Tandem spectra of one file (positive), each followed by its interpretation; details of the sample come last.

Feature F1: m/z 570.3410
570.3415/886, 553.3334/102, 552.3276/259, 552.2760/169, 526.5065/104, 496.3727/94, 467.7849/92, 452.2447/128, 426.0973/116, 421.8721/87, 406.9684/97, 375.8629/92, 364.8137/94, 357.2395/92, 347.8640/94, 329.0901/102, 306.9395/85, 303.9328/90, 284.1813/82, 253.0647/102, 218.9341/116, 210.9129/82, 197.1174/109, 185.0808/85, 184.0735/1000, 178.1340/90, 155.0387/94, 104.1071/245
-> Neutral losses: H2O to 552.3276. By mass alone: 104.1071 C5H14NO+. Often a marker: 104.1071 (choline); isomers are possible. RT = 3.7 min

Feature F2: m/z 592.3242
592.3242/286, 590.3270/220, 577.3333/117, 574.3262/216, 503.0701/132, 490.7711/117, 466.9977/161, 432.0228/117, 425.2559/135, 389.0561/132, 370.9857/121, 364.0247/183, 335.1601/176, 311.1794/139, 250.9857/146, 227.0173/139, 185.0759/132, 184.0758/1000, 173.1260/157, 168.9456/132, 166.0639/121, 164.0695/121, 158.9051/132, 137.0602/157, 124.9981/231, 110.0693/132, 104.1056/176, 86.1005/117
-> Tentative composition C28H51NO10P+. RT = 3.8 min

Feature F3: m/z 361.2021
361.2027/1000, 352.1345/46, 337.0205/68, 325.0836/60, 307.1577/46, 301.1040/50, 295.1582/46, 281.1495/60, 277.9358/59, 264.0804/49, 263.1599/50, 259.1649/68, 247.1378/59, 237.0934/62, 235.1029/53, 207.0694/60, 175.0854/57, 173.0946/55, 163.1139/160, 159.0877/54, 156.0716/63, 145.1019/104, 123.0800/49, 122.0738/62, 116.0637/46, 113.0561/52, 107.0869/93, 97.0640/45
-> Composition C21H29O5+; not identified further. This scan alone may not settle the call. RT = 3.8 min

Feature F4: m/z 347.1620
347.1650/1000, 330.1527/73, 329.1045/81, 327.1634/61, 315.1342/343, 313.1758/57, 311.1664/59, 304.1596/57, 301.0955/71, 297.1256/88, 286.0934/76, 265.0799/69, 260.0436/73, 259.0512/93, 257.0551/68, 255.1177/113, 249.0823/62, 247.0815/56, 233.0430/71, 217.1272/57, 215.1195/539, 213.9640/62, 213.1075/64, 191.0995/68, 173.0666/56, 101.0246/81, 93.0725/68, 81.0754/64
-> Neutral losses: CH4O to 315.1342, H2S to 313.1758, C5H8O4 to 215.1195. RT = 3.5 min

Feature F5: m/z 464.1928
462.3650/96, 446.4612/87, 430.2974/162, 427.2371/84, 424.0272/156, 423.2551/84, 419.0575/84, 412.9867/102, 399.9738/96, 392.9586/114, 387.2511/93, 376.9805/144, 370.8789/87, 367.0596/120, 337.2066/195, 322.2841/99, 294.1089/147, 289.1702/440, 288.1608/1000 "C17H22NO3+", 254.9429/99, 246.1038/108, 213.1615/87, 203.0699/204 "C12H11O3+", 195.1204/78, 187.8728/108, 183.1175/93 "C14H15+", 169.0604/99, 137.0602/120 "C8H9O2+"
-> Tentative composition C23H30NO9+. Confidence 0.57. RT = 3.8 min.
Ranked candidates for C23H29NO9 [M+H]+: CN1CCC23c4c5ccc(O)c4OC2C(OC2OC(C(=O)O)C(O)C(O)C2O)CCC3C1C5: 10%; CN1CCC23c4c5ccc(O)c4OC2C(COC2OC(C(=O)O)C(O)C(O)C2O)CC3C1C5: 3%; none of these: 87%

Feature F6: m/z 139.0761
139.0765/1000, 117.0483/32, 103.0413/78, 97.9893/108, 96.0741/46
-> Tentative composition C8H11O2+. RT = 3.6 min

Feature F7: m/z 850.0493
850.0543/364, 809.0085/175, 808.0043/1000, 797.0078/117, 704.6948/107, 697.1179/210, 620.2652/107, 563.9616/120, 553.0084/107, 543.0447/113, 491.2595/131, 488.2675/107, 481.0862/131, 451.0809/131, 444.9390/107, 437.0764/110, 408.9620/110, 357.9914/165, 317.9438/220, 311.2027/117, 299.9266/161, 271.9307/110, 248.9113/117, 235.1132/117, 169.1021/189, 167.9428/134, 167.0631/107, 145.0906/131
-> Neutral losses: C3H6 to 808.0043. By mass alone: 169.1021 C13H13+. RT = 3.8 min

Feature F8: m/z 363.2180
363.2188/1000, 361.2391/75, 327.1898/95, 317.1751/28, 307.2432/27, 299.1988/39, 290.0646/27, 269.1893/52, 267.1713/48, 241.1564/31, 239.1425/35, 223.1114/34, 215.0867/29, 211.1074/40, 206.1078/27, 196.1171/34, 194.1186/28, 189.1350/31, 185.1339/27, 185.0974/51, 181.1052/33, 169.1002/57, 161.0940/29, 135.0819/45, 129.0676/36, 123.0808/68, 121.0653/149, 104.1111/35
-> C21H31O5+; most likely C21H30O5 as [M+H]+. No structure assigned. RT = 3.7 min

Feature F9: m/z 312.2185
312.2181/1000 "C17H30NO4+ precursor", 310.2350/28, 293.1352/46, 285.2932/32, 283.0832/33, 276.9298/35, 274.0847/31, 273.0663/32, 272.2840/34, 271.2627/30, 255.1632/34, 253.1438/168 "C14H21O4+ loss of C3H9N", 252.0303/28, 237.0815/36, 226.0587/30, 209.0618/34, 174.9438/31, 154.0478/41, 149.0597/34 "C9H9O2+", 147.1165/34 "C11H15+", 139.0088/59, 132.9686/28, 124.0854/31, 123.1159/30, 98.9892/39, 97.0643/29 "C6H9O+", 85.0283/441 "C4H5O2+", 80.9466/32
-> Tentative composition C17H30NO4+. Likely class: Fatty Acyls. Confidence 0.83. RT = 3.9 min

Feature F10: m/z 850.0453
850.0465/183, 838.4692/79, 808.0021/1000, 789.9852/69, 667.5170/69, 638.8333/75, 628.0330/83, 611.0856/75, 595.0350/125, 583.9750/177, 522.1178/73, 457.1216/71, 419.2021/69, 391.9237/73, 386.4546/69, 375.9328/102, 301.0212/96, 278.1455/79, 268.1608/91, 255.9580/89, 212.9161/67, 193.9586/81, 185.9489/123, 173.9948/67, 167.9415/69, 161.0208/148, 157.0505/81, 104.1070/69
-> Neutral losses: C3H6 to 808.0021. By mass alone: 104.1070 C5H14NO+. RT = 3.5 min

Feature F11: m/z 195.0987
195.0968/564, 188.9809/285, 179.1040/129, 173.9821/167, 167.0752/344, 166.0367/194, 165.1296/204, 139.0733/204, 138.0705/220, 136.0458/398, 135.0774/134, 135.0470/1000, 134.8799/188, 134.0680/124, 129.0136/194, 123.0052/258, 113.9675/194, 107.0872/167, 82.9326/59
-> Neutral losses: C2H4O2 to 135.0774. RT = 3.5 min

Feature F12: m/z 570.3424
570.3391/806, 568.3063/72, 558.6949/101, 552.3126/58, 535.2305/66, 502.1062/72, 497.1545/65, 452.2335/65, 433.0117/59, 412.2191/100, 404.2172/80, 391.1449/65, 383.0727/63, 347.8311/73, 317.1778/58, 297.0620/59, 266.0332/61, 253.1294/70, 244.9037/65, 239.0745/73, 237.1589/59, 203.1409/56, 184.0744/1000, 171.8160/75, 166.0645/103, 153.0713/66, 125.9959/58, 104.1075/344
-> By mass alone: 104.1075 C5H14NO+. Often a marker: 104.1075 (choline); isomers are possible. Ranked ion formulas (unconfirmed): C26H53NO10P+ 0.09. RT = 3.7 min

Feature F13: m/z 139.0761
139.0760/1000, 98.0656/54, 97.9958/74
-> Tentative composition C8H11O2+. This scan alone may not settle the call. RT = 3.5 min

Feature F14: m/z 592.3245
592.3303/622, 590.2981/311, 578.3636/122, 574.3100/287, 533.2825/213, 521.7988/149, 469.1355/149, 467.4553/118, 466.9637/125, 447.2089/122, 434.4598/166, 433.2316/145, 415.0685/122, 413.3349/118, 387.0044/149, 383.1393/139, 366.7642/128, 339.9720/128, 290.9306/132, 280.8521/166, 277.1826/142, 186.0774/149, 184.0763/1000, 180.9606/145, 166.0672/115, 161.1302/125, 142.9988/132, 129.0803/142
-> Tentative composition C28H51NO10P+. RT = 4.0 min

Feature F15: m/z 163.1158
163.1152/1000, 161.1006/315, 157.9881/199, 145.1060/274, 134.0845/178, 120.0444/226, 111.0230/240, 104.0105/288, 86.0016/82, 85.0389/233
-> Tentative composition C8H19OS+. RT = 3.8 min

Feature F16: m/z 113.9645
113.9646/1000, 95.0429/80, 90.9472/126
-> Reads as iron adduct ion (FeC2H4NO+). This scan alone may not settle the call. Confidence 0.93. RT = 4.0 min

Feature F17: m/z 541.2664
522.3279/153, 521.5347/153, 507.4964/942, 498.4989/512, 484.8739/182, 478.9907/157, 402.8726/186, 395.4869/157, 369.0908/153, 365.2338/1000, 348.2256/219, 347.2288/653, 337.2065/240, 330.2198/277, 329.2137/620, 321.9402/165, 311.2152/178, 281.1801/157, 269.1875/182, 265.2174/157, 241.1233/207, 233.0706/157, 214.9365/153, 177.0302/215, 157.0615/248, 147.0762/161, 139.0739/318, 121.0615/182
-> Tentative composition C27H41O11+. This scan alone may not settle the call. Much of the strong signal is not assigned to this ion. RT = 3.7 min

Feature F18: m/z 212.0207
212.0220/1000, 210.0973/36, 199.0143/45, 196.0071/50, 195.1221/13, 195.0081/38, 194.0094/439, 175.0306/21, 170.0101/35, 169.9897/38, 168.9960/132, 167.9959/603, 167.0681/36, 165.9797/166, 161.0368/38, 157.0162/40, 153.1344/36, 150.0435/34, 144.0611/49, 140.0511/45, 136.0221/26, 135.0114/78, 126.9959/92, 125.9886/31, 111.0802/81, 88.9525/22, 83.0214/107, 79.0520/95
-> Tentative composition C9H10NOS2+. RT = 3.9 min

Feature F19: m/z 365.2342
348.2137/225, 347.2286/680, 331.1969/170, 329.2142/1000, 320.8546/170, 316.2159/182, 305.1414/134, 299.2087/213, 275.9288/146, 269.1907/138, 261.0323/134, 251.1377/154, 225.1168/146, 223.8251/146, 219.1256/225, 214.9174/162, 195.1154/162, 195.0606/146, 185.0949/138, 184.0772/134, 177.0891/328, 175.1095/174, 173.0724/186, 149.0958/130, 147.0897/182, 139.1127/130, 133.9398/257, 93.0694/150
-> Neutral losses: 2 H2O to 329.2142. RT = 3.6 min

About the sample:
Species: Homo sapiens
MS platform: maXis 4G
Preparation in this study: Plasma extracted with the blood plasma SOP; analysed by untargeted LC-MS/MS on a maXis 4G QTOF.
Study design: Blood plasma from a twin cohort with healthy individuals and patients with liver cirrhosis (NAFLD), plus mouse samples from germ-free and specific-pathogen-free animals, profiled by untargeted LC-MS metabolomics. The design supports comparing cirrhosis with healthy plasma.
Material: blood plasma
Clinical group: healthy
Project: Nobel twin study blood plasma
